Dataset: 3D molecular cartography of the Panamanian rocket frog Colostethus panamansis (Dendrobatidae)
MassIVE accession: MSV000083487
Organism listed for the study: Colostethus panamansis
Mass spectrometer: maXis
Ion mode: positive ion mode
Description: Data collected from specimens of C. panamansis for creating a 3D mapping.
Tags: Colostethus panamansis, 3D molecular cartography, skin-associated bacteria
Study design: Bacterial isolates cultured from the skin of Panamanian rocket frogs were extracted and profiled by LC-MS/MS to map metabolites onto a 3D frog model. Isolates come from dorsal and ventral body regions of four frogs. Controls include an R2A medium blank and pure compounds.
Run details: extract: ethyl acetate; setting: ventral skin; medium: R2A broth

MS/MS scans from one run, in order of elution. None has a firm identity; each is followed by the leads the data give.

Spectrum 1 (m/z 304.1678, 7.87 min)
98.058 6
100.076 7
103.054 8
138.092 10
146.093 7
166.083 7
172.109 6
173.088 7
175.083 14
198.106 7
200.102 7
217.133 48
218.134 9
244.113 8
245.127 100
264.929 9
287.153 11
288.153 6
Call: Candidate ion formulas, none certain: C14H27NO4P+, score 0.26. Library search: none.

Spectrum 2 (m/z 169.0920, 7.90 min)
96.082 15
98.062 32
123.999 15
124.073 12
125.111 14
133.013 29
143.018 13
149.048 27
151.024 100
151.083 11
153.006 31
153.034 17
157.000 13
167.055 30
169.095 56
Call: By mass alone: 96.082 C6H10N+. No formula scored well. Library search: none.

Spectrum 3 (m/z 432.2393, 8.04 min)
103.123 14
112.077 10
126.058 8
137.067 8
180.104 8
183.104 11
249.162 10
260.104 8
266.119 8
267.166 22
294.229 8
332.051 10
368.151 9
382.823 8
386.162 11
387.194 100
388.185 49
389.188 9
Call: By mass alone: 103.123 C5H15N2+. No formula scored well. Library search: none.

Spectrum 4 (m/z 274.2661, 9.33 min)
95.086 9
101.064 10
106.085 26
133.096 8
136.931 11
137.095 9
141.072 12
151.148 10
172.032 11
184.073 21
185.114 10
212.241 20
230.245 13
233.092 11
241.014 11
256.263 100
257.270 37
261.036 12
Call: No formula scored well. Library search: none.

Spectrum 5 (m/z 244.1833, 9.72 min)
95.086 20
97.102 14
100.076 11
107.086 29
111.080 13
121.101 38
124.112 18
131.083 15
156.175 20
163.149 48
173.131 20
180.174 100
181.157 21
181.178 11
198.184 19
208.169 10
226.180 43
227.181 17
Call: By mass alone: 163.149 C12H19+, 156.175 C10H22N+, 97.102 C7H13+. No formula scored well. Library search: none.

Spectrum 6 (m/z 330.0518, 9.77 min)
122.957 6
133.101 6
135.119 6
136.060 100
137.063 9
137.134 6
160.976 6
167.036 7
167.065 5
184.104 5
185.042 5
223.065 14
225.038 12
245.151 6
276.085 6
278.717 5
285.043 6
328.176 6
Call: No formula scored well. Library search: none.

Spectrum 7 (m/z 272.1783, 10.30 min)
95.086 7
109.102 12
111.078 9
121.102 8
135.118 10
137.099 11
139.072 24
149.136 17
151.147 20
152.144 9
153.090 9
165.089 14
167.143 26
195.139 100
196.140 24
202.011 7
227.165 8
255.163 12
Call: By mass alone: 152.144 C10H18N+, 135.118 C10H15+, 121.102 C9H13+, 109.102 C8H13+, 95.086 C7H11+. Candidate ion formulas, none certain: C14H27NO2P+, score 0.38. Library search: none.

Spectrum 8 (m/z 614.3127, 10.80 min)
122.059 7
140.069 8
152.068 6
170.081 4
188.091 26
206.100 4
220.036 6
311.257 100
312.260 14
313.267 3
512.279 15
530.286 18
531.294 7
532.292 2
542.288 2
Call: Candidate ion formulas, none certain: C30H49NO10P+, score 0.09. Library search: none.
